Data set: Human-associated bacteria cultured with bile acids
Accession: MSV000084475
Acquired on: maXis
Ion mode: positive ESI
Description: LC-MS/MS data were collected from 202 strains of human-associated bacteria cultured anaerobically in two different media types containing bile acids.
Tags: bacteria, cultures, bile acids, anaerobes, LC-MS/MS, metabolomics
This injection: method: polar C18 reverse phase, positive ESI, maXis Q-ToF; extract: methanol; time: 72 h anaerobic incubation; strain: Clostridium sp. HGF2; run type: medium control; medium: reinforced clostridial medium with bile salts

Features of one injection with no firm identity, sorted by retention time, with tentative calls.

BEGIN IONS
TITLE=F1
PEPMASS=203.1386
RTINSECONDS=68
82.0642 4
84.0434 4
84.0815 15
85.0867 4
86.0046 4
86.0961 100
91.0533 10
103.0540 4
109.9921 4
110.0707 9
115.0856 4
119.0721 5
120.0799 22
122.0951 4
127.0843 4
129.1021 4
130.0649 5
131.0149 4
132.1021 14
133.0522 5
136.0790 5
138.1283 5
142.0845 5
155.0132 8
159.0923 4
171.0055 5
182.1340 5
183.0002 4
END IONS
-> Likely formula C9H18N2O3 ([M+H]+, ion C9H19N2O3+). Confidence 0.77.
Annotated peaks: m/z 86.0961 C5H12N+; m/z 91.0533 C7H7+; m/z 103.0540 C8H7+; m/z 115.0856 C5H11N2O+ (C4H8O2 lost); m/z 120.0799 C8H10N+ (CH9NO3 lost); m/z 132.1021 C6H14NO2+ (C3H5NO lost)

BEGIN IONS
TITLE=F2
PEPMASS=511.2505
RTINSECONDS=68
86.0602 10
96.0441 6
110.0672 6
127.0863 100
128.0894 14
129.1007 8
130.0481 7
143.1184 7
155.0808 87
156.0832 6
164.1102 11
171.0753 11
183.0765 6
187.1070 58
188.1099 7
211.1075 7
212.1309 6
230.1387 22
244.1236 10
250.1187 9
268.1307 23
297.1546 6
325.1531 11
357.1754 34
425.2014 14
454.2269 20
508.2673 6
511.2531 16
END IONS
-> Tentatively CC(NC(=O)C1CCCN1C(=O)CNC(=O)C1CC(O)CN1C(=O)C1CCCN1C(=O)CN)C(=O)O or a related isomer (C22H34N6O8, [M+H]+). Confidence 0.67.
Annotated peaks: m/z 86.0602 C4H8NO+; m/z 96.0441 C5H6NO+; m/z 127.0863 C6H11N2O+; m/z 155.0808 C7H11N2O2+; m/z 171.0753 C7H11N2O3+; m/z 183.0765 C8H11N2O3+; m/z 187.1070 C8H15N2O3+; m/z 211.1075 C10H15N2O3+; m/z 244.1236 C5H18N5O6+; m/z 325.1531 C19H21N2O3+; m/z 357.1754 C15H25N4O6+; m/z 425.2014 C19H29N4O7+ (C3H6N2O lost); m/z 454.2269 C20H32N5O7+ (C2H3NO lost); m/z 511.2531 C22H35N6O8+ (precursor)
Ranked candidates for C22H34N6O8 [M+H]+: 0.67 CC(NC(=O)C1CCCN1C(=O)CNC(=O)C1CC(O)CN1C(=O)C1CCCN1C(=O)CN)C(=O)O; 0.33 none of these

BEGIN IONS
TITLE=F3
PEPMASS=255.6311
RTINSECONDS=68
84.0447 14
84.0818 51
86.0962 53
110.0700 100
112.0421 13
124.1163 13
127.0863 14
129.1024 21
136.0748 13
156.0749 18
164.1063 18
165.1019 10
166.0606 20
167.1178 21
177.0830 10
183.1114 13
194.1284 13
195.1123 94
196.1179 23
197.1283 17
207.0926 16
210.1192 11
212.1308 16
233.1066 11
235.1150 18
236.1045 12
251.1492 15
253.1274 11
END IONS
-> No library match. Formula: undetermined.

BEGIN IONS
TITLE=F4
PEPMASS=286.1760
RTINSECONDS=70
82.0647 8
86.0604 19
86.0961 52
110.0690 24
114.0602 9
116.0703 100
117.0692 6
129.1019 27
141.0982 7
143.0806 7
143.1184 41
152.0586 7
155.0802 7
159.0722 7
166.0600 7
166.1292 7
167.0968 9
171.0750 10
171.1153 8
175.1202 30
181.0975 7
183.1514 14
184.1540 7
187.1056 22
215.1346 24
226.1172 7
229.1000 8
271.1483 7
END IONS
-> Likely formula C13H23N3O4 ([M+H]+, ion C13H24N3O4+). Likely class: Carboxylic acids and derivatives. Confidence 0.88.
Annotated peaks: m/z 82.0647 C5H8N+; m/z 86.0604 C4H8NO+; m/z 86.0961 C5H12N+; m/z 116.0703 C5H10NO2+; m/z 117.0692 C9H9+; m/z 129.1019 C6H13N2O+; m/z 143.0806 C6H11N2O2+; m/z 155.0802 C7H11N2O2+; m/z 171.0750 C7H11N2O3+; m/z 226.1172 C10H16N3O3+ (C3H8O lost)
Ranked candidates for C13H23N3O4 [M+H]+: 0.21 CC(C)CC(N)C(=O)NCC(=O)N1CCCC1C(=O)O; 0.10 Gly-Leu-Pro, CC(C)CC(NC(=O)CN)C(=O)N1CCCC1C(=O)O; 0.09 Ile-Gly-Pro, CCC(C)C(N)C(=O)NCC(=O)N1CCCC1C(=O)O; 0.08 Gly-Ile-Pro, CCC(C)C(NC(=O)CN)C(=O)N1CCCC1C(=O)O; 0.07 Val-Ala-Pro, CC(NC(=O)C(N)C(C)C)C(=O)N1CCCC1C(=O)O; 0.45 none of these

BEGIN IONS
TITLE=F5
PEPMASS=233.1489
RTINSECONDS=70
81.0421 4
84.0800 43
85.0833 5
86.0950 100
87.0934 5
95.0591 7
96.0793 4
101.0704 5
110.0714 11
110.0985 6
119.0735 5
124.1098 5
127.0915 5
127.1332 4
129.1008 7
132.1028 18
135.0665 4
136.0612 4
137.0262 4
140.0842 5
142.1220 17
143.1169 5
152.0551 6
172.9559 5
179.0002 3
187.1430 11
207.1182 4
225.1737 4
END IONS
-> Likely formula C10H20N2O4 ([M+H]+, ion C10H21N2O4+). This scan alone may not settle the call. Confidence 0.78.
Annotated peaks: m/z 84.0800 C5H10N+; m/z 86.0950 C5H12N+; m/z 95.0591 C5H7N2+; m/z 101.0704 C4H9N2O+; m/z 129.1008 C6H13N2O+; m/z 142.1220 C8H16NO+ (C2H5NO3 lost); m/z 143.1169 C7H15N2O+ (C3H6O3 lost); m/z 187.1430 C9H19N2O2+ (CH2O2 lost)

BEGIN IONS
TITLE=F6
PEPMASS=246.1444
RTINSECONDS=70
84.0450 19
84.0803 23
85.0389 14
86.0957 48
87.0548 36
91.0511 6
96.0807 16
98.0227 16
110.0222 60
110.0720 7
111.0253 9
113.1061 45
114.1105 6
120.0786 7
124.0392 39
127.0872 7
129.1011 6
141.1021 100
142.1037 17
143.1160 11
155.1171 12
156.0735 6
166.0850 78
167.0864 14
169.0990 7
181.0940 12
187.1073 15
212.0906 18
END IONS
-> Tentatively Asn-Leu, CC(C)CC(NC(=O)C(N)CC(N)=O)C(=O)O or a related isomer (C10H19N3O4, [M+H]+). Confidence 0.62.
Annotated peaks: m/z 84.0450 C4H6NO+; m/z 84.0803 C5H10N+; m/z 85.0389 C3H5N2O+; m/z 86.0957 C5H12N+; m/z 87.0548 C3H7N2O+; m/z 96.0807 C6H10N+; m/z 98.0227 C4H4NO2+; m/z 110.0222 C5H4NO2+; m/z 113.1061 C6H13N2+; m/z 124.0392 C6H6NO2+; m/z 129.1011 C6H13N2O+; m/z 141.1021 C7H13N2O+; m/z 155.1171 C8H15N2O+ (C2H5NO3 lost); m/z 166.0850 C9H12NO2+ (CH8N2O2 lost); m/z 187.1073 C8H15N2O3+ (C2H5NO lost)
Ranked candidates for C10H19N3O4 [M+H]+: 0.62 Asn-Leu, CC(C)CC(NC(=O)C(N)CC(N)=O)C(=O)O; 0.04 Asparaginyl-Isoleucine, CCC(C)C(NC(=O)C(N)CC(N)=O)C(=O)O; 0.34 none of these

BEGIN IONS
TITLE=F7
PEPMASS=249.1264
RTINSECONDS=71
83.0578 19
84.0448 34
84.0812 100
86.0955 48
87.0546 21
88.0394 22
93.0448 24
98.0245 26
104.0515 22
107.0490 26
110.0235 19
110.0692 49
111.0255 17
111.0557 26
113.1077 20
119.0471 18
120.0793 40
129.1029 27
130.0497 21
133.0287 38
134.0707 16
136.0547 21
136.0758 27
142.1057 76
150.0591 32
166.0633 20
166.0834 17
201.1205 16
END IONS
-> Likely formula C10H20N2O3S ([M+H]+, ion C10H21N2O3S+). Likely class: Carboxylic acids and derivatives. This scan alone may not settle the call. Confidence 0.78.
Annotated peaks: m/z 84.0448 C4H6NO+; m/z 84.0812 C5H10N+; m/z 86.0955 C5H12N+; m/z 87.0546 C3H7N2O+; m/z 88.0394 C3H6NO2+; m/z 93.0448 C5H5N2+; m/z 104.0515 C4H10NS+; m/z 107.0490 C7H7O+; m/z 110.0235 C5H4NO2+; m/z 111.0255 C6H7S+; m/z 111.0557 C5H7N2O+; m/z 113.1077 C6H13N2+; m/z 120.0793 C8H10N+; m/z 130.0497 C5H8NO3+; m/z 133.0287 C8H5O2+; m/z 136.0758 C8H10NO+

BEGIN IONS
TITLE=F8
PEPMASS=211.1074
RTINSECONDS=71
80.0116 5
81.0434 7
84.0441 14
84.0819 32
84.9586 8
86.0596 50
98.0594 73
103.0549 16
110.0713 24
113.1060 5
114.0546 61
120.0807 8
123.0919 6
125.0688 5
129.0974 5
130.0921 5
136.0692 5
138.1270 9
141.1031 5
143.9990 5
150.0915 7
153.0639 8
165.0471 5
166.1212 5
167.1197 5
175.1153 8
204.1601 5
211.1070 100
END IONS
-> Tentatively Cyclic-Pro-hyp, O=C1C2CC(O)CN2C(=O)C2CCCN12 or a related isomer (C10H14N2O3, [M+H]+). Confidence 0.60.
Annotated peaks: m/z 81.0434 C4H5N2+; m/z 84.0441 C4H6NO+; m/z 86.0596 C4H8NO+; m/z 98.0594 C5H8NO+; m/z 113.1060 C6H13N2+ (C4H2O3 lost); m/z 114.0546 C5H8NO2+ (C5H7NO lost); m/z 120.0807 C8H10N+ (C2H5NO3 lost); m/z 123.0919 C7H11N2+ (C3H4O3 lost); m/z 150.0915 C9H12NO+ (CH3NO2 lost); m/z 211.1070 C10H15N2O3+ (precursor)
Ranked candidates for C10H14N2O3 [M+H]+: 0.60 Cyclic-Pro-hyp, O=C1C2CC(O)CN2C(=O)C2CCCN12; 0.40 none of these

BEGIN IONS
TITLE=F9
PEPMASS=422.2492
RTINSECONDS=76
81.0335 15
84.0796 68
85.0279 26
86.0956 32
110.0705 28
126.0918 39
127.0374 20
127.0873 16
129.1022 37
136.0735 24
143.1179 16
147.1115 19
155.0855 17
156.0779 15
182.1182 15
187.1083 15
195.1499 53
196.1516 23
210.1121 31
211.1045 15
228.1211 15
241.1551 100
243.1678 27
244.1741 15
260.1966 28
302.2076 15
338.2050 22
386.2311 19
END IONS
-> Likely formula C18H35N3O8 ([M+H]+, ion C18H36N3O8+). Confidence 0.74.
Annotated peaks: m/z 81.0335 C5H5O+; m/z 84.0796 C5H10N+; m/z 85.0279 C4H5O2+; m/z 86.0956 C5H12N+; m/z 110.0705 C5H8N3+; m/z 129.1022 C6H13N2O+; m/z 143.1179 C7H15N2O+; m/z 147.1115 C6H15N2O2+; m/z 155.0855 C12H11+; m/z 210.1121 C11H16NO3+; m/z 228.1211 C11H18NO4+; m/z 241.1551 C15H19N3+•; m/z 243.1678 C12H23N2O3+; m/z 260.1966 C12H26N3O3+; m/z 338.2050 C17H28N3O4+ (CH8O4 lost)

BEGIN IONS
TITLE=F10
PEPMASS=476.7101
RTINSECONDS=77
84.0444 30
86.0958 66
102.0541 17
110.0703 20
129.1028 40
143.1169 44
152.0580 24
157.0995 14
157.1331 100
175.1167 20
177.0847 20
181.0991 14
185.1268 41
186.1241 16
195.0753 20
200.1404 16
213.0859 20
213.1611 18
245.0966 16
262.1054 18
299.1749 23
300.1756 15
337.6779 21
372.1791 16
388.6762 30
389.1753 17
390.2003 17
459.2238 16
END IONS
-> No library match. Formula: undetermined. Low-mass fragments fit 157.1331 C8H17N2O+, 110.0703 C5H8N3+, 102.0541 C4H8NO2+, 86.0958 C5H12N+, 84.0444 C4H6NO+. Commonly read as 110.0703 (histidine immonium), 86.0958 (leucine or isoleucine immonium), 84.0444 (glutamate or glutamine fragment), though other structures fit.

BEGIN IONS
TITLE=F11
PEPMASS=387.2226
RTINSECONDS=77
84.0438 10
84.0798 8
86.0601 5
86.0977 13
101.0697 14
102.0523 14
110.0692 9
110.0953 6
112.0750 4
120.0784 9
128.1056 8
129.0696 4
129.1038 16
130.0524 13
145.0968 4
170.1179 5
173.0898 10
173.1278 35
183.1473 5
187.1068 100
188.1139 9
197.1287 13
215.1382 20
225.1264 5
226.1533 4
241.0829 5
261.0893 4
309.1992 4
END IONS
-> Best ion formula, uncertain: C17H31N4O6+. Confidence 0.67.
Annotated peaks: m/z 84.0438 C4H6NO+; m/z 84.0798 C5H10N+; m/z 86.0601 C4H8NO+; m/z 101.0697 C4H9N2O+; m/z 110.0953 C7H12N+; m/z 112.0750 C6H10NO+; m/z 128.1056 C7H14NO+; m/z 129.0696 C10H9+; m/z 130.0524 C8H6N2+•; m/z 145.0968 C6H13N2O2+; m/z 173.1278 C8H17N2O2+; m/z 183.1473 C10H19N2O+; m/z 187.1068 C8H15N2O3+; m/z 197.1287 C10H17N2O2+; m/z 215.1382 C10H19N2O3+; m/z 226.1533 C11H20N3O2+; m/z 309.1992 C13H29N2O6+ (C4H2N2 lost)

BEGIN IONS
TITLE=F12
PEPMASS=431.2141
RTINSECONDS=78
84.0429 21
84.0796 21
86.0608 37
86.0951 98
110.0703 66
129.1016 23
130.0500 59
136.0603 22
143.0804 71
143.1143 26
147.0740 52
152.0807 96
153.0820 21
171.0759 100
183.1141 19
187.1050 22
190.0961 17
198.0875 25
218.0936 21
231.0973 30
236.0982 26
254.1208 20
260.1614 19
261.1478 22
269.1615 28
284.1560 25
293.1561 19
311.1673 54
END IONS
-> Best ion formula, uncertain: C18H31N4O8+. The call may need more than this one scan. Confidence 0.59.
Annotated peaks: m/z 84.0796 C5H10N+; m/z 86.0951 C5H12N+; m/z 110.0703 C5H8N3+; m/z 129.1016 C6H13N2O+; m/z 130.0500 C5H8NO3+; m/z 136.0603 C4H10NO4+; m/z 143.0804 C6H11N2O2+; m/z 152.0807 C7H10N3O+; m/z 171.0759 C7H11N2O3+; m/z 190.0961 C10H12N3O+; m/z 218.0936 C13H14O3+•; m/z 231.0973 C9H15N2O5+; m/z 261.1478 C16H21O3+; m/z 269.1615 C14H23NO4+•

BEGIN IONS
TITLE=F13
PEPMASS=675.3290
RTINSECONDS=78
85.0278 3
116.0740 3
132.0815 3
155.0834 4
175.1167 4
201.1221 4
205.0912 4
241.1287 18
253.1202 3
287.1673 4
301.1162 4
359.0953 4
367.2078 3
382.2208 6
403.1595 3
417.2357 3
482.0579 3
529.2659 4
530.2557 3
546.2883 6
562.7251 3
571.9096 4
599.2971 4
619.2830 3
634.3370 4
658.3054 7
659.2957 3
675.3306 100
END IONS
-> Likely formula C27H46N8O12 ([M+H]+, ion C27H47N8O12+). This scan alone may not settle the call. Confidence 0.78.
Annotated peaks: m/z 85.0278 C4H5O2+; m/z 201.1221 C9H17N2O3+; m/z 205.0912 C6H13N4O4+; m/z 241.1287 C10H17N4O3+; m/z 253.1202 C17H17O2+; m/z 287.1673 C7H23N6O6+; m/z 301.1162 C16H17N2O4+; m/z 382.2208 C20H32NO6+; m/z 403.1595 C18H27O10+; m/z 529.2659 C20H41N4O12+; m/z 659.2957 C26H43N8O12+ (CH4 lost); m/z 675.3306 C27H47N8O12+ (precursor)
Ranked candidates for C27H46N8O12 [M+H]+: 0.12 CC(C)CC(NC(=O)C(CCC(=O)O)NC(=O)C(N)CCCN=C(N)N)C(=O)NC(CCC(=O)O)C(=O)NC(CCC(=O)O)C(=O)O; 0.03 CCC(C)C(NC(=O)C(CCC(=O)O)NC(=O)C(N)CCCNC(=N)N)C(=O)NC(CCC(=O)O)C(=O)NC(CCC(=O)O)C(=O)O (in silico); 0.85 none of these

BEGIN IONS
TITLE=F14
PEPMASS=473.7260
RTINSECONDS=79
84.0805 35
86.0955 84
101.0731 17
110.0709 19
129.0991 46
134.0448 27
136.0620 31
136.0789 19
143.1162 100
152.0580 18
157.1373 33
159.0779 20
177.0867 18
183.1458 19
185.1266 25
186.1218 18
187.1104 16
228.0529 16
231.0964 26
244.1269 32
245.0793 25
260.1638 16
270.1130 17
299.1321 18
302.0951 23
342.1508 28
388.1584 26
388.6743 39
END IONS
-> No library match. Formula: undetermined. Low-mass fragments fit 86.0955 C5H12N+, 84.0805 C5H10N+. Commonly read as 86.0955 (leucine or isoleucine immonium), 84.0805 (lysine or pipecolate immonium), though other structures fit.

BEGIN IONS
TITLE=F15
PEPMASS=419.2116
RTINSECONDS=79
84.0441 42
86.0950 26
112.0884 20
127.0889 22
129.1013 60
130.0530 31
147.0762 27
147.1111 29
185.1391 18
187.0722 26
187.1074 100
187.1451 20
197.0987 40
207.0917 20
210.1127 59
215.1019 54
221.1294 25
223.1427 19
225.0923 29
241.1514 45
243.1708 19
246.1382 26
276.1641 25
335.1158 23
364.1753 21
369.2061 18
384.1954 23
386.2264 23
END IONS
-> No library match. Formula: undetermined. Low-mass fragments fit 84.0441 C4H6NO+. Commonly read as 84.0441 (glutamate or glutamine fragment), though other structures fit.

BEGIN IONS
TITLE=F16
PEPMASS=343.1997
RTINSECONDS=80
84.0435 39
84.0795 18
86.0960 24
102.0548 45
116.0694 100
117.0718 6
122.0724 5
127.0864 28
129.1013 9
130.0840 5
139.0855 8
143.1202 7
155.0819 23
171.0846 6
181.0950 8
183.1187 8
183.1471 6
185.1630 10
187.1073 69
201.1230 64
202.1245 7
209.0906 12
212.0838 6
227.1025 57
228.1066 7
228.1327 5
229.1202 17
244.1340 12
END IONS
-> Likely formula C15H26N4O5 ([M+H]+, ion C15H27N4O5+). Confidence 0.75.
Annotated peaks: m/z 84.0435 C4H6NO+; m/z 84.0795 C5H10N+; m/z 86.0960 C5H12N+; m/z 102.0548 C4H8NO2+; m/z 116.0694 C5H10NO2+; m/z 127.0864 C6H11N2O+; m/z 129.1013 C6H13N2O+; m/z 139.0855 C7H11N2O+; m/z 185.1630 C10H21N2O+; m/z 187.1073 C8H15N2O3+; m/z 201.1230 C9H17N2O3+; m/z 209.0906 C10H13N2O3+; m/z 227.1025 C10H15N2O4+; m/z 228.1327 C10H18N3O3+; m/z 229.1202 C13H15N3O+•

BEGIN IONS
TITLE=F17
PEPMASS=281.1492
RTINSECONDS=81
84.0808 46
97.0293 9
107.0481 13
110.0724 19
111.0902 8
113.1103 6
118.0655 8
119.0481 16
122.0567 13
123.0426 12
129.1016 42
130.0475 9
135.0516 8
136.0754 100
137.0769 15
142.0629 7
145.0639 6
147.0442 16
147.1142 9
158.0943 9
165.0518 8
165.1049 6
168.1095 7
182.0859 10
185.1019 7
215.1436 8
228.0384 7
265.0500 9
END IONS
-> Likely formula C14H20N2O4 ([M+H]+, ion C14H21N2O4+). Confidence 0.85.
Annotated peaks: m/z 84.0808 C5H10N+; m/z 107.0481 C7H7O+; m/z 118.0655 C8H8N+; m/z 119.0481 C8H7O+; m/z 123.0426 C7H7O2+; m/z 129.1016 C6H13N2O+; m/z 136.0754 C8H10NO+; m/z 145.0639 C10H9O+; m/z 147.0442 C9H7O2+
Ranked candidates for C14H20N2O4 [M+H]+: 0.04 CCCC(N)C(=O)NC(Cc1ccc(O)cc1)C(=O)O; 0.04 CC(C)(N)CC(=O)NC(Cc1ccc(O)cc1)C(=O)O; 0.03 2-(3-aminopentanoylamino)-3-(4-hydroxyphenyl)propanoic acid, CCC(N)CC(=O)NC(Cc1ccc(O)cc1)C(=O)O; 0.03 Tyrosyl-Valine, CC(C)C(NC(=O)C(N)Cc1ccc(O)cc1)C(=O)O; 0.86 none of these

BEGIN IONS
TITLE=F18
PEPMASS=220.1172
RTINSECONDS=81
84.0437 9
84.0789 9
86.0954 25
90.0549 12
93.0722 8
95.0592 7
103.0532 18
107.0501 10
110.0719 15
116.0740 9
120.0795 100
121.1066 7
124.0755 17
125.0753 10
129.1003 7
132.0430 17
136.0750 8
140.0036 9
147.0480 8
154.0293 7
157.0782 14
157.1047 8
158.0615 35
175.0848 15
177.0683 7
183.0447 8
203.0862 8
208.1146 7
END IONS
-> Ion formula C9H18NO5+; adduct and structure open. This scan alone may not settle the call. Confidence 0.95.
Annotated peaks: m/z 84.0437 C4H6NO+; m/z 86.0954 C5H12N+; m/z 90.0549 C3H8NO2+; m/z 103.0532 C8H7+; m/z 120.0795 C8H10N+; m/z 124.0755 C7H10NO+ (C2H8O4 lost); m/z 132.0430 C8H6NO+ (CH12O4 lost); m/z 136.0750 C8H10NO+ (CH8O4 lost)

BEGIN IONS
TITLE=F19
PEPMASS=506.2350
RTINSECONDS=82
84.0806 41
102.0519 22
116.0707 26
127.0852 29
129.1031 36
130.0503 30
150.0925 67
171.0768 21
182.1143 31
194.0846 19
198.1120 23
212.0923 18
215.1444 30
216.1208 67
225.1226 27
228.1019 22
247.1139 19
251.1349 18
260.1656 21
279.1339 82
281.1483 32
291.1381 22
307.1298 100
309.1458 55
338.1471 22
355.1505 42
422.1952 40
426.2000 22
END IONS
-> Best ion formula, uncertain: C21H36N3O11+. This scan alone may not settle the call. Confidence 0.79.
Annotated peaks: m/z 84.0806 C5H10N+; m/z 116.0707 C5H10NO2+; m/z 127.0852 C6H11N2O+; m/z 198.1120 C10H16NO3+; m/z 212.0923 C13H12N2O+•; m/z 216.1208 C10H18NO4+; m/z 225.1226 C11H17N2O3+; m/z 228.1019 C14H14NO2+; m/z 279.1339 C14H19N2O4+; m/z 281.1483 C14H21N2O4+; m/z 338.1471 C16H22N2O6+•; m/z 426.2000 C20H30N2O8+•
